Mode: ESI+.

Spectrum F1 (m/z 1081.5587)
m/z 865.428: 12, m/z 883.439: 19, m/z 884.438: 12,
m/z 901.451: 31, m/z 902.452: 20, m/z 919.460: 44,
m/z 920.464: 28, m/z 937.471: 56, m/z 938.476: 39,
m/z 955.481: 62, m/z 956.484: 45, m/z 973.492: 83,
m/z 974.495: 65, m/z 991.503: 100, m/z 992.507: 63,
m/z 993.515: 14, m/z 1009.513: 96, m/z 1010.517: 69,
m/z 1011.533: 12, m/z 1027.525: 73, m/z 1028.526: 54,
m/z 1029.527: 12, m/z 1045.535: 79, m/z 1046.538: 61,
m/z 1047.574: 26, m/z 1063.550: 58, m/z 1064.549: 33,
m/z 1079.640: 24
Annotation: Mass differences fit H2O to 1063.550, 2 H2O to 1045.535, 3 H2O to 1027.525. Formula: undetermined. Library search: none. Observed at 5.5 min.

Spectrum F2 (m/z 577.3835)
m/z 323.185: 1, m/z 325.201: 1, m/z 411.237: 2,
m/z 489.332: 3, m/z 497.274: 8, m/z 498.278: 2,
m/z 529.363: 10 <C31H49N2O5+ loss of CH4O2>, m/z 530.367: 3, m/z 541.363: 15 <C32H49N2O5+ loss of 2 H2O>,
m/z 542.367: 4, m/z 543.280: 1, m/z 559.373: 100 <C32H51N2O6+ loss of H2O>,
m/z 560.377: 38, m/z 561.379: 5, m/z 577.383: 2 <C32H53N2O7+ (precursor)>
Annotation: Tentative composition C32H53N2O7+. Confidence 0.55. Observed at 5.5 min.

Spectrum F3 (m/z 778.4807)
m/z 283.177: 1, m/z 381.210: 1, m/z 435.259: 1,
m/z 479.287: 2, m/z 523.308: 3, m/z 535.306: 1,
m/z 553.318: 4, m/z 567.337: 2, m/z 579.332: 1,
m/z 585.350: 1, m/z 611.360: 2, m/z 629.378: 2,
m/z 655.388: 2, m/z 673.396: 4, m/z 674.398: 1,
m/z 717.430: 7, m/z 718.421: 2, m/z 721.398: 8,
m/z 722.393: 1, m/z 733.398: 2, m/z 735.408: 2,
m/z 743.444: 5 <C35H67O16+ loss of H2O + NH3>, m/z 744.446: 2, m/z 760.419: 2,
m/z 761.451: 100 <C35H69O17+ loss of NH3>, m/z 762.455: 52, m/z 763.466: 8,
m/z 776.420: 2
Annotation: C35H72NO17+; most likely C35H68O17 as [M+NH4]+. No structure assigned. A better scan would help confirm this. Confidence 0.92. Observed at 5.5 min.
Candidates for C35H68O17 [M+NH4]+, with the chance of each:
C#CCOCCOCCOCCOCCOCCOCCOCCOCCOCCOCCOCCOCCOCCOCCOCCOCCO, p=0.14
other, p=0.86

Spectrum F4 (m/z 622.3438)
m/z 265.143: 7 <C15H21O4+>, m/z 281.174: 20 <C16H25O4+>, m/z 291.159: 7 <C17H23O4+>,
m/z 305.174: 8 <C18H25O4+>, m/z 323.185: 12 <C18H27O5+>, m/z 325.200: 18 <C18H29O5+>,
m/z 335.185: 15 <C19H27O5+>, m/z 349.200: 13, m/z 367.211: 18 <C20H31O6+>,
m/z 369.226: 22 <C20H33O6+>, m/z 379.211: 8, m/z 385.221: 9 <C20H33O7+>,
m/z 393.227: 7, m/z 411.236: 13 <C22H35O7+>, m/z 429.247: 9 <C22H37O8+>,
m/z 455.263: 23 <C24H39O8+>, m/z 456.266: 7, m/z 473.273: 6 <C24H41O9+>,
m/z 540.006: 7, m/z 541.300: 100 <C28H45O10+ loss of CH7NO3>, m/z 542.304: 38,
m/z 543.306: 7, m/z 559.308: 6 <C28H47O11+ loss of CH5NO2>, m/z 565.356: 32,
m/z 587.303: 18 <C29H47O12+ loss of H2O + NH3>, m/z 588.310: 8, m/z 604.336: 9,
m/z 605.350: 11
Annotation: C29H52NO13+; most likely C29H48O13 as [M+NH4]+. No structure assigned. A better scan would help confirm this. Confidence 0.91. Observed at 5.5 min.

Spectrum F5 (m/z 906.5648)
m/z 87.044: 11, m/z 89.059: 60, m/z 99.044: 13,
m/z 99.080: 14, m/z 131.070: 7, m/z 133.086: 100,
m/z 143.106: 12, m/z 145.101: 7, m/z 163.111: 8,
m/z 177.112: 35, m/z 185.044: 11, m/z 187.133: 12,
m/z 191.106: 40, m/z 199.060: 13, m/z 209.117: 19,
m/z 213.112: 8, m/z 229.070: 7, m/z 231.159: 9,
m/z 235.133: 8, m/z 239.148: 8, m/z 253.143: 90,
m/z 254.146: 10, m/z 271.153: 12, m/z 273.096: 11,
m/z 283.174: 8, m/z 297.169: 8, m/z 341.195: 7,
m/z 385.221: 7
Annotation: By mass alone: 163.111 C11H15O+, 145.101 C11H13+, 143.106 C8H15O2+, 131.070 C6H11O3+, 89.059 C4H9O2+, 87.044 C4H7O2+. Possible markers: 89.059 (polyethylene glycol unit). Formula: undetermined. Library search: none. Observed at 5.6 min.

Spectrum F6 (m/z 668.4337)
m/z 87.044: 4 <C4H7O2+>, m/z 88.039: 6 <C3H6NO2+>, m/z 89.059: 12,
m/z 95.049: 4 <C6H7O+>, m/z 99.044: 5 <C5H7O2+>, m/z 104.107: 4 <C5H14NO+>,
m/z 107.085: 4 <C8H11+>, m/z 109.065: 4 <C7H9O+>, m/z 121.101: 5 <C9H13+>,
m/z 133.086: 14, m/z 149.096: 5 <C10H13O+>, m/z 155.107: 9 <C9H15O2+>,
m/z 161.096: 4 <C11H13O+>, m/z 163.112: 5 <C11H15O+>, m/z 175.148: 5 <C13H19+>,
m/z 177.112: 4, m/z 181.122: 6 <C11H17O2+>, m/z 207.138: 9 <C13H19O2+>,
m/z 211.132: 5 <C12H19O3+>, m/z 211.169: 5 <C13H23O2+>, m/z 221.153: 6 <C14H21O2+>,
m/z 280.190: 5 <C16H26NO3+>, m/z 298.201: 21 <C16H28NO4+>, m/z 299.204: 6,
m/z 632.414: 4 <C36H58NO8+ loss of 2 H2O>, m/z 650.425: 13 <C36H60NO9+ loss of H2O>, m/z 651.433: 5 <C36H61NO9+•>,
m/z 668.436: 100 <C36H62NO10+ (precursor)>
Annotation: C36H62NO10+; most likely C36H61NO10 as [M+H]+. No structure assigned. A better scan would help confirm this. Confidence 0.72. Observed at 5.7 min.

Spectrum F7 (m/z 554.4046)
m/z 238.180: 7 <C14H24NO2+>, m/z 240.160: 2, m/z 266.212: 6 <C16H28NO2+>,
m/z 284.222: 6 <C16H30NO3+>, m/z 294.207: 10 <C17H28NO3+>, m/z 306.243: 2,
m/z 312.217: 22 <C17H30NO4+>, m/z 313.220: 3, m/z 324.253: 3,
m/z 426.337: 5 <C28H44NO2+>, m/z 444.347: 26 <C28H46NO3+>, m/z 445.351: 5,
m/z 462.358: 29 <C28H48NO4+ loss of C3H8O3>, m/z 463.361: 6, m/z 480.369: 36 <C28H50NO5+ loss of C3H6O2>,
m/z 481.372: 11, m/z 482.368: 3, m/z 495.256: 6,
m/z 500.374: 28 <C31H50NO4+ loss of 3 H2O>, m/z 501.376: 6, m/z 518.384: 92 <C31H52NO5+ loss of 2 H2O>,
m/z 519.387: 27, m/z 520.392: 3, m/z 535.250: 3,
m/z 536.395: 100 <C31H54NO6+ loss of H2O>, m/z 537.398: 40, m/z 538.401: 5,
m/z 554.405: 11 <C31H56NO7+ (precursor)>
Annotation: C31H56NO7+; most likely C31H55NO7 as [M+H]+. No structure assigned. Confidence 0.73. Observed at 5.8 min.

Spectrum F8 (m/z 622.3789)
m/z 87.044: 9 <C4H7O2+>, m/z 89.059: 70 <C4H9O2+>, m/z 115.075: 23 <C6H11O2+>,
m/z 121.065: 26 <C8H9O+>, m/z 133.086: 100, m/z 141.091: 30 <C8H13O2+>,
m/z 147.044: 9 <C9H7O2+>, m/z 165.091: 33 <C10H13O2+>, m/z 177.112: 29 <C8H17O4+>,
m/z 209.117: 16 <C12H17O3+>, m/z 217.122: 90 <C14H17O2+>, m/z 218.126: 14,
m/z 235.133: 23 <C14H19O3+>, m/z 243.137: 12 <C16H19O2+>, m/z 261.148: 74 <C16H21O3+>,
m/z 262.152: 12, m/z 279.159: 74 <C16H23O4+>, m/z 280.162: 13,
m/z 305.174: 48 <C18H25O4+>, m/z 306.178: 10, m/z 307.189: 9 <C18H27O4+>,
m/z 323.185: 43 <C18H27O5+>, m/z 349.200: 38, m/z 350.203: 9,
m/z 367.211: 19, m/z 393.227: 13, m/z 411.237: 10,
m/z 587.342: 24 <C30H51O11+ loss of H2O + NH3>
Annotation: C30H56NO12+; most likely C30H52O12 as [M+NH4]+. No structure assigned. Confidence 0.89. Observed at 5.8 min.

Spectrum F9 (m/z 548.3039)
m/z 217.122: 12 <C14H17O2+>, m/z 235.117: 3, m/z 261.148: 12 <C16H21O3+>,
m/z 279.160: 3, m/z 293.175: 6 <C17H25O4+>, m/z 305.175: 16,
m/z 306.178: 3, m/z 319.190: 2, m/z 323.185: 3,
m/z 337.201: 8 <C19H29O5+>, m/z 347.185: 2, m/z 349.201: 20,
m/z 350.204: 4, m/z 363.217: 4, m/z 379.212: 3,
m/z 381.227: 21 <C21H33O6+>, m/z 382.231: 5, m/z 391.211: 2,
m/z 393.227: 7, m/z 411.238: 9 <C22H35O7+>, m/z 467.264: 98 <C25H39O8+ loss of CH7NO3>,
m/z 468.267: 27, m/z 469.271: 3, m/z 485.274: 3,
m/z 491.320: 5, m/z 513.269: 100 <C26H41O10+ loss of H2O + NH3>, m/z 514.273: 37,
m/z 515.275: 6
Annotation: C26H46NO11+; most likely C26H42O11 as [M+NH4]+. No structure assigned. A better scan would help confirm this. Confidence 0.92. Observed at 5.8 min.

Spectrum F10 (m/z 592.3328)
m/z 217.122: 17 <C14H17O2+>, m/z 231.138: 5 <C15H19O2+>, m/z 235.117: 4 <C10H19O6+>,
m/z 261.148: 25 <C16H21O3+>, m/z 262.152: 4, m/z 275.164: 4 <C17H23O3+>,
m/z 293.174: 6 <C17H25O4+>, m/z 305.174: 27 <C18H25O4+>, m/z 306.178: 5,
m/z 319.190: 5 <C19H27O4+>, m/z 323.186: 4 <C18H27O5+>, m/z 337.201: 14 <C19H29O5+>,
m/z 349.201: 43, m/z 350.204: 10, m/z 363.216: 8,
m/z 367.211: 4 <C20H31O6+>, m/z 381.227: 14 <C21H33O6+>, m/z 393.227: 10,
m/z 425.253: 26 <C23H37O7+>, m/z 426.257: 8, m/z 455.264: 9 <C24H39O8+>,
m/z 511.290: 100 <C27H43O9+ loss of CH7NO3>, m/z 512.293: 36, m/z 513.297: 6,
m/z 535.345: 4, m/z 557.295: 79 <C28H45O11+ loss of H2O + NH3>, m/z 558.298: 35,
m/z 559.301: 7
Annotation: C28H50NO12+; most likely C28H46O12 as [M+NH4]+. No structure assigned. A better scan would help confirm this. Confidence 0.93. Observed at 5.9 min.

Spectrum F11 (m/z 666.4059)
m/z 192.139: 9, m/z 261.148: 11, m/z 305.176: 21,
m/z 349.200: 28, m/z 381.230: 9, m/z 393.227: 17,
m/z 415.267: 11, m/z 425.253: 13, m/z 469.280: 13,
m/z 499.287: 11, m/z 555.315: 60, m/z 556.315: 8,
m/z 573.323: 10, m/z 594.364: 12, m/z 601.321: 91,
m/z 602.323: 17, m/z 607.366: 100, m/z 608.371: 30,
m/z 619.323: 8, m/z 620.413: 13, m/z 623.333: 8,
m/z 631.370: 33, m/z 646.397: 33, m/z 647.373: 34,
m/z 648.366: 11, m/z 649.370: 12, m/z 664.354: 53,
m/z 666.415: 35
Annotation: Mass differences fit HF to 646.397, H2O + NH3 to 631.370. Formula: undetermined. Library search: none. Observed at 5.9 min.

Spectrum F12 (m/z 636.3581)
m/z 217.122: 34 <C14H17O2+>, m/z 231.138: 6 <C15H19O2+>, m/z 261.148: 38 <C16H21O3+>,
m/z 262.152: 6, m/z 275.163: 7 <C17H23O3+>, m/z 293.175: 6 <C17H25O4+>,
m/z 305.174: 40 <C18H25O4+>, m/z 306.178: 8, m/z 319.190: 7 <C19H27O4+>,
m/z 323.188: 6, m/z 337.200: 15 <C19H29O5+>, m/z 349.200: 60 <C20H29O5+>,
m/z 350.204: 14, m/z 363.216: 14, m/z 381.226: 21 <C21H33O6+>,
m/z 382.230: 6, m/z 393.227: 19, m/z 425.253: 23 <C23H37O7+>,
m/z 426.256: 7, m/z 469.280: 29 <C25H41O8+>, m/z 470.283: 9,
m/z 499.289: 11 <C26H43O9+>, m/z 555.316: 100 <C29H47O10+ loss of CH7NO3>, m/z 556.319: 38,
m/z 557.323: 7, m/z 601.321: 89 <C30H49O12+ loss of H2O + NH3>, m/z 602.324: 37,
m/z 603.327: 11
Annotation: C30H54NO13+; most likely C30H50O13 as [M+NH4]+. No structure assigned. A better scan would help confirm this. Confidence 0.92. Observed at 5.9 min.

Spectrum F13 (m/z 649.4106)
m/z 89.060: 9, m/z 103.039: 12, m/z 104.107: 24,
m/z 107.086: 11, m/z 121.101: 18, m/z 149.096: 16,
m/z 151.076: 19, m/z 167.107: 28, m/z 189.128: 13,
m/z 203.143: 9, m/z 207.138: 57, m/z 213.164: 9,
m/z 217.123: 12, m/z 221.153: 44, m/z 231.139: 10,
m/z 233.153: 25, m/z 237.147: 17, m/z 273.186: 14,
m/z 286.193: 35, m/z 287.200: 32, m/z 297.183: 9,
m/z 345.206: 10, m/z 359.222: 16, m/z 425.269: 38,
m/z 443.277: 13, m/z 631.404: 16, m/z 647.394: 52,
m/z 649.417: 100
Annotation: By mass alone: 151.076 C9H11O2+, 149.096 C10H13O+, 121.101 C9H13+, 107.086 C8H11+, 104.107 C5H14NO+, 103.039 C4H7O3+, 89.060 C4H9O2+. Possible markers: 104.107 (choline), 89.060 (polyethylene glycol unit). Formula: undetermined. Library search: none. Observed at 6.0 min.

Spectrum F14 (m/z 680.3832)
m/z 217.122: 33 <C14H17O2+>, m/z 231.137: 8 <C15H19O2+>, m/z 261.148: 30 <C16H21O3+>,
m/z 275.164: 7 <C17H23O3+>, m/z 279.163: 5, m/z 305.174: 39 <C18H25O4+>,
m/z 306.177: 7, m/z 319.190: 8 <C19H27O4+>, m/z 349.200: 61 <C20H29O5+>,
m/z 350.204: 15, m/z 363.216: 14 <C21H31O5+>, m/z 381.226: 22 <C21H33O6+>,
m/z 382.230: 5, m/z 393.226: 24, m/z 425.252: 31 <C23H37O7+>,
m/z 426.257: 9, m/z 469.279: 22 <C25H41O8+>, m/z 470.282: 8,
m/z 513.305: 20 <C27H45O9+>, m/z 514.308: 7, m/z 543.313: 7 <C28H47O10+>,
m/z 599.341: 76 <C31H51O11+ loss of CH7NO3>, m/z 600.344: 34, m/z 623.398: 7,
m/z 645.346: 100 <C32H53O13+ loss of H2O + NH3>, m/z 646.349: 45, m/z 647.350: 12,
m/z 663.397: 9
Annotation: C32H58NO14+; most likely C32H54O14 as [M+NH4]+. No structure assigned. A better scan would help confirm this. Confidence 0.92. Observed at 6.0 min.

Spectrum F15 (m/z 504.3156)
m/z 89.059: 24 <C4H9O2+>, m/z 121.065: 12 <C8H9O+>, m/z 129.091: 9 <C7H13O2+>,
m/z 133.086: 36, m/z 147.044: 7 <C9H7O2+>, m/z 155.107: 9 <C9H15O2+>,
m/z 165.091: 24 <C10H13O2+>, m/z 177.112: 11 <C8H17O4+>, m/z 209.117: 9 <C12H17O3+>,
m/z 231.138: 48 <C15H19O2+>, m/z 232.141: 7, m/z 249.148: 4 <C15H21O3+>,
m/z 275.164: 51 <C17H23O3+>, m/z 276.167: 8, m/z 293.174: 20,
m/z 294.178: 3, m/z 319.190: 24, m/z 320.193: 5,
m/z 337.200: 13, m/z 363.216: 19, m/z 364.219: 4,
m/z 381.226: 11, m/z 385.185: 4, m/z 407.243: 4,
m/z 425.253: 9 <C23H37O7+ loss of C2H9NO2>, m/z 469.279: 100 <C25H41O8+ loss of H2O + NH3>, m/z 470.282: 27,
m/z 471.283: 3
Annotation: C25H46NO9+; most likely C25H42O9 as [M+NH4]+. No structure assigned. Confidence 0.77. Observed at 6.0 min.

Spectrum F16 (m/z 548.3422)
m/z 231.138: 1, m/z 275.164: 2, m/z 319.190: 3,
m/z 337.201: 2, m/z 363.216: 3, m/z 381.226: 1,
m/z 407.242: 1, m/z 421.219: 3, m/z 425.253: 3,
m/z 469.279: 2, m/z 513.305: 100 <C27H45O9+ loss of H2O + NH3>, m/z 514.308: 29,
m/z 515.311: 2, m/z 531.316: 13 <C27H47O10+ loss of NH3>, m/z 532.319: 5
Annotation: C27H50NO10+; most likely C27H46O10 as [M+NH4]+. No structure assigned. A better scan would help confirm this. Confidence 0.77. Observed at 6.1 min.

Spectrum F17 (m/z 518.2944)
m/z 231.138: 5 <C15H19O2+>, m/z 275.164: 9 <C17H23O3+>, m/z 276.168: 2,
m/z 293.175: 2, m/z 307.190: 4, m/z 317.175: 1,
m/z 319.190: 7, m/z 320.194: 1, m/z 337.201: 1,
m/z 351.216: 12 <C20H31O5+>, m/z 352.220: 2, m/z 361.201: 1,
m/z 363.216: 12, m/z 364.220: 3, m/z 381.227: 10 <C21H33O6+>,
m/z 382.230: 2, m/z 391.172: 5, m/z 425.253: 2,
m/z 437.253: 68 <C24H37O7+ loss of CH7NO3>, m/z 438.257: 20, m/z 439.260: 2,
m/z 447.293: 11 <C23H43O8+ loss of C2HNO2>, m/z 455.264: 1, m/z 483.259: 100 <C25H39O9+ loss of H2O + NH3>,
m/z 484.262: 41, m/z 485.264: 5
Annotation: C25H44NO10+; most likely C25H40O10 as [M+NH4]+. No structure assigned. A better scan would help confirm this. Confidence 0.83. Observed at 6.1 min.

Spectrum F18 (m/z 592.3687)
m/z 231.138: 3, m/z 275.164: 7 <C17H23O3+>, m/z 277.180: 1,
m/z 293.174: 3, m/z 319.190: 6 <C19H27O4+>, m/z 320.194: 1,
m/z 321.206: 2, m/z 337.201: 3, m/z 363.216: 9,
m/z 364.220: 2, m/z 365.232: 2, m/z 381.227: 4,
m/z 407.242: 4, m/z 425.253: 3, m/z 451.269: 2,
m/z 465.245: 5, m/z 469.279: 6, m/z 470.282: 2,
m/z 511.326: 2, m/z 513.305: 5 <C27H45O9+ loss of C2H9NO2>, m/z 514.310: 2,
m/z 557.332: 100 <C29H49O10+ loss of H2O + NH3>, m/z 558.335: 39, m/z 559.337: 6,
m/z 575.343: 4, m/z 576.346: 2
Annotation: C29H54NO11+; most likely C29H50O11 as [M+NH4]+. No structure assigned. A better scan would help confirm this. Confidence 0.77. Observed at 6.1 min.

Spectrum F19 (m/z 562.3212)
m/z 87.044: 21 <C4H7O2+>, m/z 103.039: 100 <C4H7O3+>, m/z 103.075: 10 <C5H11O2+>,
m/z 129.091: 9 <C7H13O2+>, m/z 131.070: 27 <C6H11O3+>, m/z 133.086: 10,
m/z 147.044: 15 <C9H7O2+>, m/z 147.065: 23 <C6H11O4+>, m/z 175.096: 23 <C8H15O4+>,
m/z 191.091: 10 <C8H15O5+>, m/z 207.122: 7 <C9H19O5+>, m/z 231.137: 83 <C15H19O2+>,
m/z 232.141: 14, m/z 235.117: 15 <C10H19O6+>, m/z 275.164: 98 <C17H23O3+>,
m/z 276.167: 18, m/z 293.174: 22 <C17H25O4+>, m/z 319.190: 58,
m/z 320.193: 13, m/z 337.200: 12 <C19H29O5+>, m/z 363.216: 41,
m/z 364.219: 10, m/z 395.242: 13 <C22H35O6+>, m/z 407.242: 7,
m/z 481.279: 32 <C26H41O8+ loss of CH7NO3>, m/z 482.282: 10, m/z 527.284: 49 <C27H43O10+ loss of H2O + NH3>,
m/z 528.287: 15
Annotation: C27H48NO11+; most likely C27H44O11 as [M+NH4]+. No structure assigned. Confidence 0.85. Observed at 6.2 min.

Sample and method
Source: Ostreopsis
Mass spectrometer: LTQ Orbitrap Elite
Method: HCD 25 fragmentation
Material: culture supernatant
Extract: PPL solid phase extraction at pH 8
Title: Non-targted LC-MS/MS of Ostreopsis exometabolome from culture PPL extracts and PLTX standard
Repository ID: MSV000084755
